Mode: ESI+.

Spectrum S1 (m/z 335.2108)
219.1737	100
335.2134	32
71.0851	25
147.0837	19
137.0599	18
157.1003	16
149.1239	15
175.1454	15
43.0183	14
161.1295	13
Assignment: By mass alone: 157.1003 C12H13+, 71.0851 C5H11+, 43.0183 C2H3O+. Candidate ion formulas, none certain: C22H27N2O+ (score 0.46, explains 49%). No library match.

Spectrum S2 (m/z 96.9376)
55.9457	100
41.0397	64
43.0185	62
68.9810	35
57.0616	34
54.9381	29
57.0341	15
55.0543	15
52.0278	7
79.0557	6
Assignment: Likely inorganic or metal-containing ion. Estimated probability 0.80.

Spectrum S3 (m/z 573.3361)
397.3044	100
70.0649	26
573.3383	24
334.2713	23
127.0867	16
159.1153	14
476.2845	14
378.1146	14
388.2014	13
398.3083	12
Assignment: Mass differences fit C6H8O6 to 397.3044. By mass alone: 127.0867 C6H11N2O+, 70.0649 C4H8N+. Often a marker: 70.0649 (proline immonium); isomers are possible. No formula scored well. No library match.

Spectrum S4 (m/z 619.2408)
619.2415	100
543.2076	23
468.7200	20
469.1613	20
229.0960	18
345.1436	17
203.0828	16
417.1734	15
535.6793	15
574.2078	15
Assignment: No formula scored well. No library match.

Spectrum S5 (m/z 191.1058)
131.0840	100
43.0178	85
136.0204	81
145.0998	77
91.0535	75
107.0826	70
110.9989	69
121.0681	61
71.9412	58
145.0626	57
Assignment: Mass differences fit CH2O2 to 145.0998, C2H4O2 to 131.0840. C12H15O2+; most likely C12H14O2 as [M+H]+. No structure assigned. Some main peaks are unassigned, so the spectrum may be mixed.

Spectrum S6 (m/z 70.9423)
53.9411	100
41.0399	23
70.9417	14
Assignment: Likely inorganic or metal-containing ion. Estimated probability 0.80.

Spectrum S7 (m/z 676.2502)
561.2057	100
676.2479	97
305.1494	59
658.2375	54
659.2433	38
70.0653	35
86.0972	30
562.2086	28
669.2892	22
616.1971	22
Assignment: By mass alone: 70.0653 C4H8N+. Often a marker: 70.0653 (proline immonium); isomers are possible. Candidate ion formulas, none certain: C32H39FN3O12+ (score 0.49, explains 68%); C38H39NNaO9+ (score 0.47, explains 64%). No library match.

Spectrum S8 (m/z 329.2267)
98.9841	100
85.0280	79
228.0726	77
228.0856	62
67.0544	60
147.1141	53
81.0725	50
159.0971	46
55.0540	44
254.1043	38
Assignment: By mass alone: 85.0280 C4H5O2+, 67.0544 C5H7+, 55.0540 C4H7+. No formula scored well. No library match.

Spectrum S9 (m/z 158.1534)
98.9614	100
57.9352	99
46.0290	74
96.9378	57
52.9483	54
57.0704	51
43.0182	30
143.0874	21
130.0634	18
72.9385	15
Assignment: C9H20NO+; most likely C9H19NO as [M+H]+. No structure assigned. Some main peaks are unassigned, so the spectrum may be mixed.

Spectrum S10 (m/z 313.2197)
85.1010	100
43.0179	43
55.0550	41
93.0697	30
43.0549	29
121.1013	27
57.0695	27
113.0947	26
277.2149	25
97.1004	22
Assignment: By mass alone: 93.0697 C7H9+, 85.1010 C6H13+, 55.0550 C4H7+, 43.0549 C3H7+, 43.0179 C2H3O+. No formula scored well. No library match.

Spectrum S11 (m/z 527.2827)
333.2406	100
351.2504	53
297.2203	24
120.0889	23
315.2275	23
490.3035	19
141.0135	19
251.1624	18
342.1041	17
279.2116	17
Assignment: Mass differences fit C6H8O6 to 351.2504. No formula scored well. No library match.

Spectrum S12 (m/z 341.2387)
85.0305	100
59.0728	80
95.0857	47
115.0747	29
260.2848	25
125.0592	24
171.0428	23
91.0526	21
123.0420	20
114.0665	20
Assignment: By mass alone: 95.0857 C7H11+. No formula scored well. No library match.

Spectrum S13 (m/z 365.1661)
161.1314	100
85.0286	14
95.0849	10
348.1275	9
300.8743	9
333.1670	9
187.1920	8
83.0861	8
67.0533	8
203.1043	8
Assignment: By mass alone: 161.1314 C12H17+, 95.0849 C7H11+, 85.0286 C4H5O2+, 83.0861 C6H11+. No formula scored well. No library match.

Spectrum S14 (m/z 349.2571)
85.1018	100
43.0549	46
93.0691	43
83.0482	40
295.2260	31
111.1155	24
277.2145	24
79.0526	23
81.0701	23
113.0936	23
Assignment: Mass differences fit 3 H2O to 295.2260. Ion formula probably C18H37O6+.

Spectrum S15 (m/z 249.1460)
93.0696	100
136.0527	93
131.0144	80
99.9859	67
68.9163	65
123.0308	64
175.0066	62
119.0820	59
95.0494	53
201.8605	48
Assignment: By mass alone: 95.0494 C6H7O+, 93.0696 C7H9+. No formula scored well. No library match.

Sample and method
Organism: Homo sapiens
Acquired on: 6545 Q-TOF LC/MS
Title: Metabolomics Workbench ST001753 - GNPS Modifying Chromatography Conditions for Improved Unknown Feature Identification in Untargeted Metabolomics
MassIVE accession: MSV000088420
